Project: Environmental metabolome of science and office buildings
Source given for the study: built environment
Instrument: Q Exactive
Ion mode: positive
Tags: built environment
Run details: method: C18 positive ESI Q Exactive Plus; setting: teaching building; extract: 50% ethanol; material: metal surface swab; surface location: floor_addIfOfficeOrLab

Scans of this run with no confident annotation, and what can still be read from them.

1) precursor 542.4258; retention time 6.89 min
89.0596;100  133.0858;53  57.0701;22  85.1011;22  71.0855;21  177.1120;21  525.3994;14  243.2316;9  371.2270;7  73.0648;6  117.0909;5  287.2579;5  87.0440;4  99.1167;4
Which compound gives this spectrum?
Tentatively CCCCCCCCCCCOCCOCCOCCOCCOCCOCCOCCOCCO or a related isomer (C27H56O9, [M+NH4]+). Likely class: Organooxygen compounds. Estimated probability 0.60.
Peak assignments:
  525.3994 C27H57O9+
  371.2270 C16H35O9+
  287.2579 C17H35O3+
  243.2316 C15H31O2+
  177.1120 C8H17O4+
  133.0858 C6H13O3+
  117.0909 C6H13O2+
  99.1167 C7H15+
  89.0596 C4H9O2+
  87.0440 C4H7O2+
  85.1011 C6H13+
  73.0648 C4H9O+
  71.0855 C5H11+
  57.0701 C4H9+
Candidates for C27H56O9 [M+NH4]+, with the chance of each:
  CCCCCCCCCCCOCCOCCOCCOCCOCCOCCOCCOCCO: 0.60
  other: 0.40

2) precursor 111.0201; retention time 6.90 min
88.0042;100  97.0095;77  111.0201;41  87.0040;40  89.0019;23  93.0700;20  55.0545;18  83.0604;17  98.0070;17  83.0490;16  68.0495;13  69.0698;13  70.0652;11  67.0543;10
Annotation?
No formula scored well. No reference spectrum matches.

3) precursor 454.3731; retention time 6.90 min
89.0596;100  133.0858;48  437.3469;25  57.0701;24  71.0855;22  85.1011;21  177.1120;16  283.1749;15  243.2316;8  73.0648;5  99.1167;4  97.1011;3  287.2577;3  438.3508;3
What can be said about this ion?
Tentatively CCCCCCCCCCCOCCOCCOCCOCCOCCOCCO or a related isomer (C23H48O7, [M+NH4]+). Estimated probability 0.67.
Peak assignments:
  437.3469 C23H49O7+
  283.1749 C12H27O7+
  243.2316 C15H31O2+
  177.1120 C8H17O4+
  133.0858 C6H13O3+
  99.1167 C7H15+
  89.0596 C4H9O2+
  85.1011 C6H13+
  73.0648 C4H9O+
  71.0855 C5H11+
  57.0701 C4H9+
Candidates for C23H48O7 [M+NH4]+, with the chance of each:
  CCCCCCCCCCCOCCOCCOCCOCCOCCOCCO: 0.67
  other: 0.33

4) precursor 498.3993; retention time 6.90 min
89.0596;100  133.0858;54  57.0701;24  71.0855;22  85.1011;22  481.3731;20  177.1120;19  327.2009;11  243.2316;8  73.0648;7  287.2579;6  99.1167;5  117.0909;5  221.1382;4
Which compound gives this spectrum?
Tentatively CCCCCCCCCCCOCCOCCOCCOCCOCCOCCOCCO or a related isomer (C25H52O8, [M+NH4]+). Likely class: Organooxygen compounds. Estimated probability 0.54.
Peak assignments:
  481.3731 C25H53O8+
  327.2009 C14H31O8+
  243.2316 C15H31O2+
  177.1120 C8H17O4+
  133.0858 C6H13O3+
  117.0909 C6H13O2+
  99.1167 C7H15+
  89.0596 C4H9O2+
  85.1011 C6H13+
  73.0648 C4H9O+
  71.0855 C5H11+
  57.0701 C4H9+
Candidates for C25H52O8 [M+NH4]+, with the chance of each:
  CCCCCCCCCCCOCCOCCOCCOCCOCCOCCOCCO: 0.54
  other: 0.46

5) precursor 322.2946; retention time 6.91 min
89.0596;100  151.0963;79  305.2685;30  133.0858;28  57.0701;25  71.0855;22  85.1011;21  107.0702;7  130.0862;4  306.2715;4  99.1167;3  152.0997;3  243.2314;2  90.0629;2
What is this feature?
[M+NH4]+ of C17H36O4; probably 2-[2-(2-undecoxyethoxy)ethoxy]ethanol, CCCCCCCCCCCOCCOCCOCCO or a near isomer. Estimated probability 0.72.
Peak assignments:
  305.2685 C17H37O4+
  151.0963 C6H15O4+
  107.0702 C4H11O3+
  85.1011 C6H13+
  71.0855 C5H11+
  57.0701 C4H9+
Candidates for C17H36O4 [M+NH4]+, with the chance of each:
  2-[2-(2-undecoxyethoxy)ethoxy]ethanol, CCCCCCCCCCCOCCOCCOCCO: 0.72
  other: 0.28

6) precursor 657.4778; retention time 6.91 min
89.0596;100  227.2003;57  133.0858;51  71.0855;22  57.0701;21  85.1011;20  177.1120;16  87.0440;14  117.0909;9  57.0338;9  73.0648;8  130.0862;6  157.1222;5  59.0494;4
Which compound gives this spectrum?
Best ion formula, uncertain: C33H69O12+. Likely class: Organooxygen compounds. Estimated probability 0.74.
Peak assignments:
  227.2003 C14H27O2+
  177.1120 C8H17O4+
  157.1222 C9H17O2+
  133.0858 C6H13O3+
  117.0909 C6H13O2+
  89.0596 C4H9O2+
  87.0440 C4H7O2+
  85.1011 C6H13+
  73.0648 C4H9O+
  71.0855 C5H11+
  57.0701 C4H9+
  57.0338 C3H5O+

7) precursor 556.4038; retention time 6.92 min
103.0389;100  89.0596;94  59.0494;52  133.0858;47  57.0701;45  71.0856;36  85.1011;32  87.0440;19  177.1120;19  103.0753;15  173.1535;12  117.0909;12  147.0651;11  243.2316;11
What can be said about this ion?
C27H58NO10+; most likely C27H54O10 as [M+NH4]+. No structure assigned. This scan alone may not settle the call. Estimated probability 0.91.
Peak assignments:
  243.2316 C15H31O2+
  177.1120 C8H17O4+
  173.1535 C10H21O2+
  147.0651 C6H11O4+
  133.0858 C6H13O3+
  117.0909 C6H13O2+
  103.0753 C5H11O2+
  103.0389 C4H7O3+
  89.0596 C4H9O2+
  87.0440 C4H7O2+
  85.1011 C6H13+
  71.0856 C5H11+
  59.0494 C3H7O+
  57.0701 C4H9+

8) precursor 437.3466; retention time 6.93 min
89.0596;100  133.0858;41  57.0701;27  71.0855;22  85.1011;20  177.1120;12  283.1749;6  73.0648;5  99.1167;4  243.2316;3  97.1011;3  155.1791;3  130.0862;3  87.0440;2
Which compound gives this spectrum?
Tentatively CCCCCCCCCCCOCCOCCOCCOCCOCCOCCO or a related isomer (C23H48O7, [M+H]+). Likely class: Organooxygen compounds. Estimated probability 0.60.
Peak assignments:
  283.1749 C12H27O7+
  177.1120 C8H17O4+
  133.0858 C6H13O3+
  89.0596 C4H9O2+
  85.1011 C6H13+
  73.0648 C4H9O+
  71.0855 C5H11+
  57.0701 C4H9+
Candidates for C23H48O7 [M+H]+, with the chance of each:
  CCCCCCCCCCCOCCOCCOCCOCCOCCOCCO: 0.60
  other: 0.40

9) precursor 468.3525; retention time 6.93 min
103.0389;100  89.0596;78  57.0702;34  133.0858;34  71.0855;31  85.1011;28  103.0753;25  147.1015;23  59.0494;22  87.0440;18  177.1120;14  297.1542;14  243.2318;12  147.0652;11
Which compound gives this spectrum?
Tentatively CCCCCCCCCCCOCCOCCOCCOCCOCCOCC(=O)O or a related isomer (C23H46O8, [M+NH4]+). Estimated probability 0.56.
Peak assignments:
  297.1542 C12H25O8+
  243.2318 C15H31O2+
  177.1120 C8H17O4+
  147.1015 C7H15O3+
  147.0652 C6H11O4+
  133.0858 C6H13O3+
  103.0753 C5H11O2+
  103.0389 C4H7O3+
  89.0596 C4H9O2+
  87.0440 C4H7O2+
  85.1011 C6H13+
  71.0855 C5H11+
  59.0494 C3H7O+
  57.0702 C4H9+
Candidates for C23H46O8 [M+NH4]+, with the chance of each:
  CCCCCCCCCCCOCCOCCOCCOCCOCCOCC(=O)O: 0.56
  other: 0.44

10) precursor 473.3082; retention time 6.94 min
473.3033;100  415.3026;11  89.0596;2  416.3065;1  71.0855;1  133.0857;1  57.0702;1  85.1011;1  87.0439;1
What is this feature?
Low-mass fragments fit 133.0857 C6H13O3+, 89.0596 C4H9O2+, 85.1011 C6H13+, 71.0855 C5H11+, 57.0702 C4H9+. Tentative formulas, best first: C23H46NaO8+ 0.49; C29H45O3S+ 0.32. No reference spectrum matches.

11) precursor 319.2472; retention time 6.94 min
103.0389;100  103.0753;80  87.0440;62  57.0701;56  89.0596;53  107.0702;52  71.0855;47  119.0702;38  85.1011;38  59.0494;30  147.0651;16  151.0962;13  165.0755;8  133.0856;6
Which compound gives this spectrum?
Best ion formula, uncertain: C17H35O5+. This ion alone may not settle the call. Estimated probability 0.79.
Peak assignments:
  165.0755 C6H13O5+
  151.0962 C6H15O4+
  147.0651 C6H11O4+
  119.0702 C5H11O3+
  107.0702 C4H11O3+
  103.0753 C5H11O2+
  103.0389 C4H7O3+
  87.0440 C4H7O2+
  85.1011 C6H13+
  71.0855 C5H11+
  59.0494 C3H7O+
  57.0701 C4H9+

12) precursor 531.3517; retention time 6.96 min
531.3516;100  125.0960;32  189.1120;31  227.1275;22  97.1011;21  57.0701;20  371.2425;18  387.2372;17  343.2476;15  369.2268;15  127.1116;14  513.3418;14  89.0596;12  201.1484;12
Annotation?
Best ion formula, uncertain: C28H51O9+.
Peak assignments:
  531.3516 C28H51O9+ precursor
  513.3418 C28H49O8+
  387.2372 C20H35O7+
  371.2425 C20H35O6+
  369.2268 C20H33O6+
  343.2476 C19H35O5+
  227.1275 C12H19O4+
  201.1484 C11H21O3+
  189.1120 C9H17O4+
  127.1116 C8H15O+
  125.0960 C8H13O+
  97.1011 C7H13+
  89.0596 C4H9O2+
  57.0701 C4H9+

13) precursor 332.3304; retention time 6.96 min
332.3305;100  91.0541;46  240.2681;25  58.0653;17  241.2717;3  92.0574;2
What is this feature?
[M]+ of C23H42N; probably Benzyl-dimethyl-tetradecylammonium, CCCCCCCCCCCCCC[N+](C)(C)Cc1ccccc1 or a near isomer. Likely class: Benzene and substituted derivatives. Estimated probability 0.84.
Peak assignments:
  332.3305 C23H42N+ precursor
  240.2681 C16H34N+
  91.0541 C7H7+
  58.0653 C3H8N+
Candidates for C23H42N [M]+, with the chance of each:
  Benzyl-dimethyl-tetradecylammonium, CCCCCCCCCCCCCC[N+](C)(C)Cc1ccccc1: 0.84
  other: 0.16

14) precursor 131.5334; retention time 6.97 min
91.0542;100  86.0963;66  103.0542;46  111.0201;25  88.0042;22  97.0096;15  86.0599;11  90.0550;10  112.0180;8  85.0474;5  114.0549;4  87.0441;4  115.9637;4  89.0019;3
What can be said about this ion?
No formula scored well. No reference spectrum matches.

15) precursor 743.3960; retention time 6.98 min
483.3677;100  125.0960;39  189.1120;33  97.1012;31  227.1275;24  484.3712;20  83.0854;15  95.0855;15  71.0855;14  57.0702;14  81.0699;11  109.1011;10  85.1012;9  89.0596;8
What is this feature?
A weak lead: PI 25:1;O2, C34H63O15P, [M+H]+. Estimated probability 0.65.
Peak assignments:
  483.3677 C28H51O6+
  227.1275 C12H19O4+
  189.1120 C9H17O4+
  125.0960 C8H13O+
  109.1011 C8H13+
  97.1012 C7H13+
  95.0855 C7H11+
  89.0596 C4H9O2+
  85.1012 C6H13+
  83.0854 C6H11+
  81.0699 C6H9+
  71.0855 C5H11+
  57.0702 C4H9+

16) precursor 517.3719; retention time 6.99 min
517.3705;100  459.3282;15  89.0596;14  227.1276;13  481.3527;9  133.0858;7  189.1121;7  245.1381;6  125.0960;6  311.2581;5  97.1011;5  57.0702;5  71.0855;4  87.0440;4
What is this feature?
Best ion formula, uncertain: C28H53O8+. This scan alone may not settle the call. Estimated probability 0.68.
Peak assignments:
  517.3705 C28H53O8+ precursor
  481.3527 C28H49O6+
  311.2581 C19H35O3+
  245.1381 C12H21O5+
  227.1276 C12H19O4+
  189.1121 C9H17O4+
  125.0960 C8H13O+
  97.1011 C7H13+
  87.0440 C4H7O2+
  71.0855 C5H11+
  57.0702 C4H9+

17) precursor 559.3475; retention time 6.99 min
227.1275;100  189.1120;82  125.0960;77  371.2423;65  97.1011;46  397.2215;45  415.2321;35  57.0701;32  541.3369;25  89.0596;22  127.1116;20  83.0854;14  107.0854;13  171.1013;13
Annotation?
Best ion formula, uncertain: C29H51O10+.
Peak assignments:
  541.3369 C29H49O9+
  415.2321 C21H35O8+
  397.2215 C21H33O7+
  371.2423 C20H35O6+
  227.1275 C12H19O4+
  189.1120 C9H17O4+
  171.1013 C9H15O3+
  127.1116 C8H15O+
  125.0960 C8H13O+
  107.0854 C8H11+
  97.1011 C7H13+
  89.0596 C4H9O2+
  83.0854 C6H11+
  57.0701 C4H9+

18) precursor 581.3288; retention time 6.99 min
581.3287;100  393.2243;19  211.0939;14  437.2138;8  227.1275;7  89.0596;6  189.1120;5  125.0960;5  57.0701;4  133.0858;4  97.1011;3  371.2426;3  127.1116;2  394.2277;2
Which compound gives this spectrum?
Best ion formula, uncertain: C29H50NaO10+.
Peak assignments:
  581.3287 C29H50NaO10+ precursor
  437.2138 C21H34NaO8+
  393.2243 C20H34NaO6+
  371.2426 C20H35O6+
  227.1275 C12H19O4+
  211.0939 C9H16NaO4+
  189.1120 C9H17O4+
  133.0858 C6H13O3+
  127.1116 C8H15O+
  125.0960 C8H13O+
  97.1011 C7H13+
  89.0596 C4H9O2+
  57.0701 C4H9+

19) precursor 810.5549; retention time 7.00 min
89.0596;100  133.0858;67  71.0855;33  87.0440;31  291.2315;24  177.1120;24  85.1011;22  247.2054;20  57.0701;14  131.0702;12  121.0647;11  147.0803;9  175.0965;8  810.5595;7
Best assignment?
Tentatively CCCCCCCCCc1ccc(OCCOCCOCCOCCOCCOCCOCCOCCOCCOCCOCCOCCOCCO)cc1 or a related isomer (C41H76O14, [M+NH4]+). Estimated probability 0.52.
Peak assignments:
  810.5595 C41H80NO14+ precursor
  291.2315 C19H31O2+
  247.2054 C17H27O+
  177.1120 C8H17O4+
  175.0965 C8H15O4+
  147.0803 C10H11O+
  133.0858 C6H13O3+
  131.0702 C6H11O3+
  121.0647 C8H9O+
  89.0596 C4H9O2+
  87.0440 C4H7O2+
  85.1011 C6H13+
  71.0855 C5H11+
  57.0701 C4H9+
Candidates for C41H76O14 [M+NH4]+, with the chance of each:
  CCCCCCCCCc1ccc(OCCOCCOCCOCCOCCOCCOCCOCCOCCOCCOCCOCCOCCO)cc1: 0.23
  CCCCCCC(C)(C)c1ccc(OCCOCCOCCOCCOCCOCCOCCOCCOCCOCCOCCOCCOCCO)cc1: 0.05
  CCC(C)CCC(CC)c1ccc(OCCOCCOCCOCCOCCOCCOCCOCCOCCOCCOCCOCCOCCO)cc1: 0.05
  CCCCCC(C)(CC)c1ccc(OCCOCCOCCOCCOCCOCCOCCOCCOCCOCCOCCOCCOCCO)cc1: 0.03
  other: 0.64

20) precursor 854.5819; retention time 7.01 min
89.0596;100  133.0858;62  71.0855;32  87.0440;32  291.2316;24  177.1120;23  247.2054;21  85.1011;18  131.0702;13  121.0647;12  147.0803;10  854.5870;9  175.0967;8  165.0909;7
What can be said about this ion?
Tentatively CCCCCCCCCc1ccc(OCCOCCOCCOCCOCCOCCOCCOCCOCCOCCOCCOCCOCCOCCO)cc1 or a related isomer (C43H80O15, [M+NH4]+). Likely class: Phenol ethers. Estimated probability 0.52.
Peak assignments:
  854.5870 C43H84NO15+ precursor
  291.2316 C19H31O2+
  247.2054 C17H27O+
  177.1120 C8H17O4+
  175.0967 C8H15O4+
  165.0909 C10H13O2+
  147.0803 C10H11O+
  133.0858 C6H13O3+
  131.0702 C6H11O3+
  121.0647 C8H9O+
  89.0596 C4H9O2+
  87.0440 C4H7O2+
  85.1011 C6H13+
  71.0855 C5H11+
Candidates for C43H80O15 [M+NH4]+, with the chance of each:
  CCCCCCCCCc1ccc(OCCOCCOCCOCCOCCOCCOCCOCCOCCOCCOCCOCCOCCOCCO)cc1: 0.33
  CCC(C)CCC(CC)c1ccc(OCCOCCOCCOCCOCCOCCOCCOCCOCCOCCOCCOCCOCCOCCO)cc1: 0.06
  CCCCCCC(C)(C)c1ccc(OCCOCCOCCOCCOCCOCCOCCOCCOCCOCCOCCOCCOCCOCCO)cc1: 0.04
  other: 0.57

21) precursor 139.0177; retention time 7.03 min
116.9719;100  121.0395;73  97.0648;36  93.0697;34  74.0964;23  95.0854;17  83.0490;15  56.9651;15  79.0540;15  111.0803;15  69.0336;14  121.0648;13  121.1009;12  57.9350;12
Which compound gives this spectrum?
No formula scored well. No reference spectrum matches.

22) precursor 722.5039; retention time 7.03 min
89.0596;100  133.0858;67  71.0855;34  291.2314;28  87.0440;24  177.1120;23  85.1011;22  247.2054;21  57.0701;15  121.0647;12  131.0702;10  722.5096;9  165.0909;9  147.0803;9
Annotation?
Tentatively CCCCCCCCCc1ccc(OCCOCCOCCOCCOCCOCCOCCOCCOCCOCCOCCO)cc1 or a related isomer (C37H68O12, [M+NH4]+). Likely class: Phenol ethers. Estimated probability 0.52.
Peak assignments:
  722.5096 C37H72NO12+ precursor
  291.2314 C19H31O2+
  247.2054 C17H27O+
  177.1120 C8H17O4+
  165.0909 C10H13O2+
  147.0803 C10H11O+
  133.0858 C6H13O3+
  131.0702 C6H11O3+
  121.0647 C8H9O+
  89.0596 C4H9O2+
  87.0440 C4H7O2+
  85.1011 C6H13+
  71.0855 C5H11+
  57.0701 C4H9+
Candidates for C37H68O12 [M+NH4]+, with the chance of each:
  CCCCCCCCCc1ccc(OCCOCCOCCOCCOCCOCCOCCOCCOCCOCCOCCO)cc1: 0.37
  CCCCCCC(C)(C)c1ccc(OCCOCCOCCOCCOCCOCCOCCOCCOCCOCCOCCO)cc1: 0.11
  CCC(C)CCC(CC)c1ccc(OCCOCCOCCOCCOCCOCCOCCOCCOCCOCCOCCO)cc1: 0.06
  other: 0.46

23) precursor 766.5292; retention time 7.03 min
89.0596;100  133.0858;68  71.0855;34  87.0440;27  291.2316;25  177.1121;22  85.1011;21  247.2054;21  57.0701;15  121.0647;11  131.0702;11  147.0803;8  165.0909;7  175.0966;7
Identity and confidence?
Tentatively CCCCCCCCCc1ccc(OCCOCCOCCOCCOCCOCCOCCOCCOCCOCCOCCOCCO)cc1 or a related isomer (C39H72O13, [M+NH4]+). Estimated probability 0.52.
Peak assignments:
  291.2316 C19H31O2+
  247.2054 C17H27O+
  177.1121 C8H17O4+
  175.0966 C8H15O4+
  165.0909 C10H13O2+
  147.0803 C10H11O+
  133.0858 C6H13O3+
  131.0702 C6H11O3+
  121.0647 C8H9O+
  89.0596 C4H9O2+
  87.0440 C4H7O2+
  85.1011 C6H13+
  71.0855 C5H11+
  57.0701 C4H9+
Candidates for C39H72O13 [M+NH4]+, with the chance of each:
  CCCCCCCCCc1ccc(OCCOCCOCCOCCOCCOCCOCCOCCOCCOCCOCCOCCO)cc1: 0.33
  CCCCCCC(C)(C)c1ccc(OCCOCCOCCOCCOCCOCCOCCOCCOCCOCCOCCOCCO)cc1: 0.04
  other: 0.63

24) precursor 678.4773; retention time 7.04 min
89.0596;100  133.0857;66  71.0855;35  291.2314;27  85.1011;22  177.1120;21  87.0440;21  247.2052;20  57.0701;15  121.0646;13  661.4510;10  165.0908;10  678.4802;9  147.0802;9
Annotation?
Tentatively CCCCCCCCCc1ccc(OCCOCCOCCOCCOCCOCCOCCOCCOCCOCCO)cc1 or a related isomer (C35H64O11, [M+NH4]+). Likely class: Phenol ethers. Estimated probability 0.52.
Peak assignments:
  678.4802 C35H68NO11+ precursor
  661.4510 C35H65O11+
  291.2314 C19H31O2+
  247.2052 C17H27O+
  177.1120 C8H17O4+
  165.0908 C10H13O2+
  147.0802 C10H11O+
  133.0857 C6H13O3+
  121.0646 C8H9O+
  89.0596 C4H9O2+
  87.0440 C4H7O2+
  85.1011 C6H13+
  71.0855 C5H11+
  57.0701 C4H9+
Candidates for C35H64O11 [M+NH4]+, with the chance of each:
  CCCCCCCCCc1ccc(OCCOCCOCCOCCOCCOCCOCCOCCOCCOCCO)cc1: 0.18
  CCCCCCC(C)(C)c1ccc(OCCOCCOCCOCCOCCOCCOCCOCCOCCOCCO)cc1: 0.14
  CC(C)CC(C)CC(C)c1ccc(OCCOCCOCCOCCOCCOCCOCCOCCOCCOCCO)cc1: 0.06
  other: 0.62

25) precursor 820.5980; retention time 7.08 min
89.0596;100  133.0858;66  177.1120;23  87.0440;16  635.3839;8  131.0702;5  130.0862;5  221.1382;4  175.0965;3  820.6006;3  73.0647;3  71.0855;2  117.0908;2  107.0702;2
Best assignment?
Best ion formula, uncertain: C40H86NO15+. This scan alone may not settle the call. Estimated probability 0.70.
Peak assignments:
  820.6006 C40H86NO15+ precursor
  635.3839 C28H59O15+
  221.1382 C10H21O5+
  177.1120 C8H17O4+
  133.0858 C6H13O3+
  131.0702 C6H11O3+
  89.0596 C4H9O2+
  87.0440 C4H7O2+
Candidates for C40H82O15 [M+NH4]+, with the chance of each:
  CCCCCCCCOCC(C)OCC(C)OCC(C)OCC(C)OCCOCCOCCOCCOCCOCCOCCOCCOCCOCCO (in silico): 0.13
  other: 0.87

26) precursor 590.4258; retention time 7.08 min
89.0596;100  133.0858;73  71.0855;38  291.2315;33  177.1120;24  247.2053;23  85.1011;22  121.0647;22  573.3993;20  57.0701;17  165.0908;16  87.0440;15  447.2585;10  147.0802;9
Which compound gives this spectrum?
Tentatively CCCCCCCCCc1ccc(OCCOCCOCCOCCOCCOCCOCCOCCO)cc1 or a related isomer (C31H56O9, [M+NH4]+). Likely class: Phenol ethers. Estimated probability 0.52.
Peak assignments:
  573.3993 C31H57O9+
  447.2585 C22H39O9+
  291.2315 C19H31O2+
  247.2053 C17H27O+
  165.0908 C10H13O2+
  147.0802 C10H11O+
  121.0647 C8H9O+
  87.0440 C4H7O2+
  85.1011 C6H13+
  71.0855 C5H11+
  57.0701 C4H9+
Candidates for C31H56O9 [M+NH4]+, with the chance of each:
  CCCCCCCCCc1ccc(OCCOCCOCCOCCOCCOCCOCCOCCO)cc1: 0.30
  CCCCCCC(C)(C)c1ccc(OCCOCCOCCOCCOCCOCCOCCOCCO)cc1: 0.20
  other: 0.50

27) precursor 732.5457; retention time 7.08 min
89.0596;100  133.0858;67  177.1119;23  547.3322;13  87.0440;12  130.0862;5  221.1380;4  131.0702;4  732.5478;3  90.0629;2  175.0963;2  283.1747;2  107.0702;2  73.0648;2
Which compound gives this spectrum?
Tentatively CCCCCCCCCCCCOCCOCCOCCOCCOCCOCCOCCOCCOCCOCCOCCOCCO or a related isomer (C36H74O13, [M+NH4]+). Likely class: Organooxygen compounds. Estimated probability 0.52.
Peak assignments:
  732.5478 C36H78NO13+ precursor
  547.3322 C24H51O13+
  221.1380 C10H21O5+
  177.1119 C8H17O4+
  133.0858 C6H13O3+
  89.0596 C4H9O2+
  87.0440 C4H7O2+
Candidates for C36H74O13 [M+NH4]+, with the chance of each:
  CCCCCCCCCCCCOCCOCCOCCOCCOCCOCCOCCOCCOCCOCCOCCOCCO: 0.52
  other: 0.48

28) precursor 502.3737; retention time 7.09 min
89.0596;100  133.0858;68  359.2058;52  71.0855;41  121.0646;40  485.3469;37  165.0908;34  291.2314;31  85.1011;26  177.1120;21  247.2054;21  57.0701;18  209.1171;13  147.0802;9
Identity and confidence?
Tentatively CCCCCCCCCc1ccc(OCCOCCOCCOCCOCCOCCO)cc1 or a related isomer (C27H48O7, [M+NH4]+). Likely class: Benzene and substituted derivatives. Estimated probability 0.51.
Peak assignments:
  485.3469 C27H49O7+
  359.2058 C18H31O7+
  247.2054 C17H27O+
  209.1171 C12H17O3+
  165.0908 C10H13O2+
  147.0802 C10H11O+
  121.0646 C8H9O+
  85.1011 C6H13+
  71.0855 C5H11+
  57.0701 C4H9+
Candidates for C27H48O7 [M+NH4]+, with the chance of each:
  CCCCCCC(C)(C)c1ccc(OCCOCCOCCOCCOCCOCCO)cc1: 0.21
  CCCCCCCCCc1ccc(OCCOCCOCCOCCOCCOCCO)cc1: 0.14
  other: 0.65

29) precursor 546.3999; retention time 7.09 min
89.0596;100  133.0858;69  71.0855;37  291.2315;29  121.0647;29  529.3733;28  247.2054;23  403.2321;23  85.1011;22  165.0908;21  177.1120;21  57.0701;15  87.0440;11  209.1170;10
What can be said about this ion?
Tentatively CCCCCCCCCc1ccc(OCCOCCOCCOCCOCCOCCOCCO)cc1 or a related isomer (C29H52O8, [M+NH4]+). Estimated probability 0.52.
Peak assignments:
  529.3733 C29H53O8+
  403.2321 C20H35O8+
  291.2315 C19H31O2+
  247.2054 C17H27O+
  209.1170 C12H17O3+
  165.0908 C10H13O2+
  121.0647 C8H9O+
  87.0440 C4H7O2+
  85.1011 C6H13+
  71.0855 C5H11+
  57.0701 C4H9+
Candidates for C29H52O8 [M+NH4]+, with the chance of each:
  CCCCCCCCCc1ccc(OCCOCCOCCOCCOCCOCCOCCO)cc1: 0.22
  CCCCCCC(C)(C)c1ccc(OCCOCCOCCOCCOCCOCCOCCO)cc1: 0.18
  other: 0.60
